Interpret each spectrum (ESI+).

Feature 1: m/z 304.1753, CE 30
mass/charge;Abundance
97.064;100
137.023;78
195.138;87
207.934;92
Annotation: Best ion formula, uncertain: C14H26NO6+. The spectrum may be mixed. RT 4.0 min.
Assigned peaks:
  97.064 C6H9O+
  137.023 C7H5O3+
  195.138 C12H19O2+

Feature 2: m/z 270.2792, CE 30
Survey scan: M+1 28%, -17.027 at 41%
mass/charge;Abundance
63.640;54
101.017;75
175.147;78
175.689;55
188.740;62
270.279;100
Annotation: Composition C17H36NO+; not identified further. This scan alone may not settle the call. Much of the strong signal is not assigned to this ion. RT 4.0 min.

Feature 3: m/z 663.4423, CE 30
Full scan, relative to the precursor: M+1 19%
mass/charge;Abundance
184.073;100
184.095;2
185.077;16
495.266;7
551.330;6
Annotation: A weak lead: PS O-28:2, C34H64NO9P, [M+H]+. The selected precursor is its M+1 isotope peak. RT 4.0 min.

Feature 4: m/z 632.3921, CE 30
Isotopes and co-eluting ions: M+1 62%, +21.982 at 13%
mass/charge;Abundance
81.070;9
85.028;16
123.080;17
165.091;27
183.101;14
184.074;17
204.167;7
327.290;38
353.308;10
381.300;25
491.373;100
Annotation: Best ion formula, uncertain: C32H59NO9P+. Another ion of the same compound would help confirm this. RT 4.0 min.
Assigned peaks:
  81.070 C6H9+
  85.028 C4H5O2+
  123.080 C8H11O+
  165.091 C10H13O2+
  183.101 C10H15O3+
  184.074 C5H15NO4P+
  381.300 C23H41O4+
  491.373 C30H51O5+

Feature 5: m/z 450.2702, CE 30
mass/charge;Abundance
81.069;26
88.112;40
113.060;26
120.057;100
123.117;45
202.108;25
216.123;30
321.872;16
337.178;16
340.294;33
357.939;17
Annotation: Fragments with one fitting formula: 123.117 C9H15+, 113.060 C6H9O2+, 88.112 C5H14N+, 81.069 C6H9+. Formula: undetermined. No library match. The spectrum may be mixed. RT 4.1 min.

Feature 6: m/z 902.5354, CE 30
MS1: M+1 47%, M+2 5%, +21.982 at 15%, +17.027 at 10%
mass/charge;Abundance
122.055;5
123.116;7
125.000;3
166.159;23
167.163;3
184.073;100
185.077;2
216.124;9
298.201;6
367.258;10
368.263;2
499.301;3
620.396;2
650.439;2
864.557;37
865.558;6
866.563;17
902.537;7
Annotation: Fragments with one fitting formula: 166.159 C11H20N+, 123.116 C9H15+. Formula: undetermined. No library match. RT 4.2 min.

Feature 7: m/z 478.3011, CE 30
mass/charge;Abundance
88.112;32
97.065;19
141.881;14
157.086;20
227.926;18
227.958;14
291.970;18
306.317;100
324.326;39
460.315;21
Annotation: Fragments with one fitting formula: 157.086 C8H13O3+, 97.065 C6H9O+, 88.112 C5H14N+. Formula: undetermined. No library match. The spectrum may be mixed. RT 4.2 min.

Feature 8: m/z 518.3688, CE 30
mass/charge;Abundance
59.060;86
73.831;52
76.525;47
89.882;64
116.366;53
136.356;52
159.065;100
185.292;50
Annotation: Composition C27H52NO8+; not identified further. This scan alone may not settle the call. Much of the strong signal is not assigned to this ion. The spectrum may be mixed. RT 4.2 min.

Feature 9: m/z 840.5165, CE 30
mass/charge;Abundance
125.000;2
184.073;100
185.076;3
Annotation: Best ion formula, uncertain: C46H76NNaO9P+. Another ion of the same compound would help confirm this. The spectrum may be mixed. RT 4.3 min.

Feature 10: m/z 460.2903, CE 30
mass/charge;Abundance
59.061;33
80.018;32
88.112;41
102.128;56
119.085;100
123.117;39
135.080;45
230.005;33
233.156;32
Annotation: Best ion formula, uncertain: C23H42NO8+. This spectrum alone may not be enough to confirm it. The spectrum may be mixed. RT 4.4 min.
Assigned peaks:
  119.085 C9H11+
  123.117 C9H15+
  135.080 C9H11O+

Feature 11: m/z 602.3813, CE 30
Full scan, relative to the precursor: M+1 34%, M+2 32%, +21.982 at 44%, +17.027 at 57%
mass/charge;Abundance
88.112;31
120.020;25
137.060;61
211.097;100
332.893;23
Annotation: Best ion formula, uncertain: C31H57NO8P+. Another ion of the same compound would help confirm this. RT 4.4 min.
Assigned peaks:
  88.112 C5H14N+
  137.060 C8H9O2+
  211.097 C11H15O4+

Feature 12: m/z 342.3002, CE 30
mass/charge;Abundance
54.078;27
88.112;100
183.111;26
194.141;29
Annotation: Best ion formula, uncertain: C20H40NO3+. The spectrum may be mixed. RT 4.4 min.
Assigned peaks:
  88.112 C5H14N+

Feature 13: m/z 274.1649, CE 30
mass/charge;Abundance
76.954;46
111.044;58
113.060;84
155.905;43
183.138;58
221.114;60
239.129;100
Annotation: Composition C13H24NO5+; not identified further. This scan alone may not settle the call. The spectrum may be mixed. RT 4.4 min.

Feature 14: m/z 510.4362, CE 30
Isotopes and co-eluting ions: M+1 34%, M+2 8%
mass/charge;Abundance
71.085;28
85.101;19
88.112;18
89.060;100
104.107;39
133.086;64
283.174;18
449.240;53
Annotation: Composition C27H60NO7+; not identified further. This scan alone may not settle the call. RT 4.5 min.
Assigned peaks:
  71.085 C5H11+
  85.101 C6H13+
  283.174 C12H27O7+

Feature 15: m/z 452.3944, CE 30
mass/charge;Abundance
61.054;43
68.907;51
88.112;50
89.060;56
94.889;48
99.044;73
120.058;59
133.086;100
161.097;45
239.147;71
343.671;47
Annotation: Best ion formula, uncertain: C24H54NO6+. The spectrum may be mixed. RT 4.5 min.
Assigned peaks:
  99.044 C5H7O2+
  120.058 C8H8O+•
  161.097 C11H13O+

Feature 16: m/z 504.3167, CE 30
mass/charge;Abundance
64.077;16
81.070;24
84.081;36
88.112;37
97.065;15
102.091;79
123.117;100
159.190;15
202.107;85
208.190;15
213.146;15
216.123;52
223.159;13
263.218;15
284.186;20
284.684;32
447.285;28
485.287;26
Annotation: Fragments with one fitting formula: 123.117 C9H15+, 102.091 C5H12NO+, 97.065 C6H9O+, 88.112 C5H14N+, 84.081 C5H10N+, 81.070 C6H9+. Often a marker: 84.081 (lysine or pipecolate immonium); isomers are possible. Formula: undetermined. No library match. The spectrum may be mixed. RT 4.6 min.

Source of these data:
Mass spectrometer: Thermo Orbitrap ID-X Tribrid
Method: positive mode lipidomics, C18
Run type: pooled QC
This injection: chromatography: Reversed phase; Thermo Accucore Vanquish C18+ UHPLC (100 x 2.1mm, 1.5um); material: Worms
Project: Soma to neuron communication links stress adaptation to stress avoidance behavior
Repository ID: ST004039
